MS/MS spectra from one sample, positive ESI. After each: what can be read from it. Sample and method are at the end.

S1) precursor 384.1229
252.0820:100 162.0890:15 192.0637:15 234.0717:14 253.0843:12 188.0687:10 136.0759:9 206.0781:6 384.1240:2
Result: Mass differences fit C5H8O4 to 252.0820. Tentative formulas, best first: C16H22N3O6S+ (100% of fragment height). Retention 0.7 min.

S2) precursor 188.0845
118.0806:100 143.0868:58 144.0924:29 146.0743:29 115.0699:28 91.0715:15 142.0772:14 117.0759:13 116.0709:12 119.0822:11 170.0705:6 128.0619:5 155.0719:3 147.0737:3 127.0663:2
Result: Mass differences fit C2H2O to 146.0743, CH2O2 to 142.0772. Tentative formulas, best first: C7H11FN3O2+ (69% of fragment height). Retention 1.1 min.

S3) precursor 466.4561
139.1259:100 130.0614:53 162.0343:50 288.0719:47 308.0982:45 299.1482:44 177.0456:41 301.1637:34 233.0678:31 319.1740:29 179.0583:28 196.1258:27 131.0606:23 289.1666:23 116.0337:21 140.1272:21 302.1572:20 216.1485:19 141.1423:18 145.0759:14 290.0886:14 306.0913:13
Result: Fragments with one fitting formula: 116.0337 C4H6NO3+. Retention 2.2 min.

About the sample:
Species: Mus musculus
MS platform: micrOTOF-Q II
Preparation in this study: Heart tissue extracted into aqueous and organic phases; analysed by LC-MS on a micrOTOF-Q II.
This injection: extract: aqueous; strain: C3H/HeJ; material: heart tissue; treatment: infected with Trypanosoma cruzi
Dataset: Determinants of Chagas disease progression
Keywords: Chagas disease, Trypanosoma cruzi, heart, cardiac, GNPS, mouse
